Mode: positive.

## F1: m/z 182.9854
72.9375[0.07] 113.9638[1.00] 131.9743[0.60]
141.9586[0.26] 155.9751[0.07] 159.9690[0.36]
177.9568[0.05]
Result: Reads as inorganic or metal-containing ion. Confidence 0.80. RT = 12.8 min CE 30.

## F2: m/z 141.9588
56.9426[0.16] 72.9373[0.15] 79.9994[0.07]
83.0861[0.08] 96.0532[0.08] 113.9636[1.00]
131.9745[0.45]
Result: Reads as inorganic or metal-containing ion. Confidence 0.80. RT = 12.7 min CE 30.

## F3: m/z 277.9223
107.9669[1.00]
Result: Reads as inorganic or metal-containing ion. Confidence 0.65. RT = 12.7 min CE 30.

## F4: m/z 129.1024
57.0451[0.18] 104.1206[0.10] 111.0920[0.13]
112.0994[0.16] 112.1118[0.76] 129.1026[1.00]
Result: C6H13N2O+; most likely C6H12N2O as [M+H]+. No structure assigned. RT = 12.8 min CE 30.

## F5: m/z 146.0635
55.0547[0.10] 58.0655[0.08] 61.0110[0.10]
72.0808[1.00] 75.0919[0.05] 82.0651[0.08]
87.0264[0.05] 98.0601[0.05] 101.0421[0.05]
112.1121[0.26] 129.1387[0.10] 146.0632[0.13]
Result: C6H12NOS+; most likely C6H11NOS as [M+H]+. No structure assigned. Confidence 0.90. The spectrum may be mixed. RT = 12.7 min CE 30.
Fragment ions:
- 55.0547: C4H7+ (C2H5NOS lost)
- 58.0655: C3H8N+ (C3H4OS lost)
- 61.0110: C2H5S+ (C4H7NO lost)
- 72.0808: C4H10N+ (C2H2OS lost)
- 82.0651: C5H8N+ (CH4OS lost)
- 87.0264: C4H7S+ (C2H5NO lost)
- 98.0601: C5H8NO+ (CH4S lost)
- 101.0421: C5H9S+ (CH3NO lost)
- 146.0632: C6H12NOS+ precursor
Structure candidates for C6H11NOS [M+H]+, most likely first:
- 2-propan-2-yl-1,3-thiazolidin-4-one, CC(C)C1NC(=O)CS1 (0.12)
- 6,6-dimethylthiomorpholin-3-one, CC1(C)CNC(=O)CS1 (0.05)
- 2-propyl-1,3-thiazolidin-4-one, CCCC1NC(=O)CS1 (0.04)
- other (0.79)

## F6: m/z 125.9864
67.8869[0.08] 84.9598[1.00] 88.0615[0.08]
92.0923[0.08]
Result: Reads as inorganic or metal-containing ion. Confidence 0.65. RT = 12.8 min CE 30.

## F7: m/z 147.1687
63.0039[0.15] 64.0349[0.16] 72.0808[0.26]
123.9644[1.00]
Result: Ion formula C7H20N3+; adduct and structure open. What was isolated is the M+1 isotope of that ion. The spectrum may be mixed. RT = 12.7 min CE 30.

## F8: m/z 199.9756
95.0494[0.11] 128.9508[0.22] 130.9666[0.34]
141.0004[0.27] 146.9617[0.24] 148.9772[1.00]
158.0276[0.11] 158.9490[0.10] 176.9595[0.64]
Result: Reads as inorganic or metal-containing ion. Confidence 0.80. RT = 12.8 min CE 30.

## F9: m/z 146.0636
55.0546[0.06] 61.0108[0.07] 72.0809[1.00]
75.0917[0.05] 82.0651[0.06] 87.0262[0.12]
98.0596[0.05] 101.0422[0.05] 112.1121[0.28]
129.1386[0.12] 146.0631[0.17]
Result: C6H12NOS+; most likely C6H11NOS as [M+H]+. No structure assigned. Confidence 0.89. The spectrum may be mixed. RT = 12.8 min CE 30.
Fragment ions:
- 55.0546: C4H7+ (C2H5NOS lost)
- 61.0108: C2H5S+ (C4H7NO lost)
- 72.0809: C4H10N+ (C2H2OS lost)
- 82.0651: C5H8N+ (CH4OS lost)
- 87.0262: C4H7S+ (C2H5NO lost)
- 98.0596: C5H8NO+ (CH4S lost)
- 101.0422: C5H9S+ (CH3NO lost)
- 146.0631: C6H12NOS+ precursor
Structure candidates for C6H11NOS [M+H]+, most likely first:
- 2-propan-2-yl-1,3-thiazolidin-4-one, CC(C)C1NC(=O)CS1 (0.12)
- 6,6-dimethylthiomorpholin-3-one, CC1(C)CNC(=O)CS1 (0.05)
- 2-propyl-1,3-thiazolidin-4-one, CCCC1NC(=O)CS1 (0.04)
- other (0.79)

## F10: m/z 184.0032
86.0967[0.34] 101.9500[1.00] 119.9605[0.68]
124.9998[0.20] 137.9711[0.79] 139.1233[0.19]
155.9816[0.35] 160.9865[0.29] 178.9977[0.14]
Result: Reads as inorganic or metal-containing ion. Confidence 0.80. RT = 12.7 min CE 30.

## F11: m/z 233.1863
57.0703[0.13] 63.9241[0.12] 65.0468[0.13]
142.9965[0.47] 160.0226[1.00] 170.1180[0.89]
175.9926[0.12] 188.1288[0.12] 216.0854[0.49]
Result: Tentative composition C11H25N2O3+. Much of the strong signal is not assigned to this ion. The spectrum may be mixed. RT = 12.8 min CE 30.

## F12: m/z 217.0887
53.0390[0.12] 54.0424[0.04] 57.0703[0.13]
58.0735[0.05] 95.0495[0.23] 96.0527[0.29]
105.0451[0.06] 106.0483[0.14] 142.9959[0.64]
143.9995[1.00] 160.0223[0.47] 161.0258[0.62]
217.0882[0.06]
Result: Reads as magnesium adduct ion (MgC4H16N3O4Na+). Confidence 0.55. RT = 12.7 min CE 30.

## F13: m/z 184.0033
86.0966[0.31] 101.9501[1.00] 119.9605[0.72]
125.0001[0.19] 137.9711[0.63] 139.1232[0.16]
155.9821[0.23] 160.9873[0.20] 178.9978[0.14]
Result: Reads as inorganic or metal-containing ion. Confidence 0.80. RT = 12.8 min CE 30.

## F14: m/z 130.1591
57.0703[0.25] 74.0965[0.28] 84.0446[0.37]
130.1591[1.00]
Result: Ion formula C8H20N+; adduct and structure open. Likely class: Organonitrogen compounds. Confidence 1.00. RT = 12.7 min CE 30.
Fragment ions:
- 57.0703: C4H9+ (C4H11N lost)
- 74.0965: C4H12N+ (C4H8 lost)
- 130.1591: C8H20N+ precursor

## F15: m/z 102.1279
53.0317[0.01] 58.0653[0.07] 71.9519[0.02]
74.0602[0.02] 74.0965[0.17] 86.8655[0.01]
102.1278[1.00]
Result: C6H16N+; most likely C6H15N as [M+H]+. No structure assigned. Confidence 0.89. RT = 12.8 min CE 30.
Fragment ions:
- 58.0653: C3H8N+ (C3H8 lost)
- 74.0965: C4H12N+ (C2H4 lost)
- 102.1278: C6H16N+ precursor
Structure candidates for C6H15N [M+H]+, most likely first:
- Triethylamine, CCN(CC)CC (0.44)
- other (0.56)

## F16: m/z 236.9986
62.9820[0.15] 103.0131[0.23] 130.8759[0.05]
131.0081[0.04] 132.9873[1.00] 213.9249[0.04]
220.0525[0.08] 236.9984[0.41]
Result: Reads as inorganic or metal-containing ion. Confidence 0.80. RT = 12.7 min CE 30.

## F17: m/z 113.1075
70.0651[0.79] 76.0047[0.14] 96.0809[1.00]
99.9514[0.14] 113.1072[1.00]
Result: C6H13N2+; most likely C6H12N2 as [M+H]+. No structure assigned. Confidence 0.86. RT = 12.8 min CE 30.
Fragment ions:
- 70.0651: C4H8N+ (C2H5N lost)
- 96.0809: C6H10N+ (NH3 lost)
- 113.1072: C6H13N2+ precursor

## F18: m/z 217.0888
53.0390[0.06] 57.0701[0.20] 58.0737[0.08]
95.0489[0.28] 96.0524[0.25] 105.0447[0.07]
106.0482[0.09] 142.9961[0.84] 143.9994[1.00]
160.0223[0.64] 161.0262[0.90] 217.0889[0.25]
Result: Reads as magnesium adduct ion (MgC4H16N3O4Na+). Confidence 0.55. RT = 12.8 min CE 30.

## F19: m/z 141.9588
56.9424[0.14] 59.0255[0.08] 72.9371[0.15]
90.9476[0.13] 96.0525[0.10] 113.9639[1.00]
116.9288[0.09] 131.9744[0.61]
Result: Reads as inorganic or metal-containing ion. Confidence 0.80. RT = 12.8 min CE 30.

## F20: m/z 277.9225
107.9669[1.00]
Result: Reads as inorganic or metal-containing ion. Confidence 0.65. RT = 12.8 min CE 30.

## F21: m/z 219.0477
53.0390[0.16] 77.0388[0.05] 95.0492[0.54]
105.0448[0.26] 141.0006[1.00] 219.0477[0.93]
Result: [M+H]+ of C12H10O2S, probably Diphenylsulfone, O=S(=O)(c1ccccc1)c1ccccc1. Confidence 0.90. RT = 12.8 min CE 30.
Fragment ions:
- 53.0390: C4H5+
- 77.0388: C6H5+ phenyl
- 95.0492: C6H7O+
- 141.0006: C6H5O2S+ (C6H6 lost)
- 219.0477: C12H11O2S+ precursor
Structure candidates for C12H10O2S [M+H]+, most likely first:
- Diphenylsulfone, O=S(=O)(c1ccccc1)c1ccccc1 (0.90)
- other (0.10)

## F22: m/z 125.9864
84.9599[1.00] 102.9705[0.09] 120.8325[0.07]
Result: Reads as inorganic or metal-containing ion. A better scan would help confirm this. Confidence 0.78. RT = 12.7 min CE 30.

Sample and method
Organism or sample type: Arabidopsis thaliana
Instrument: Thermo Q Exactive HF hybrid Orbitrap
This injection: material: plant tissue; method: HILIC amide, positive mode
Data set: Arabidopsis Nit1 knockout metabolomics
Repository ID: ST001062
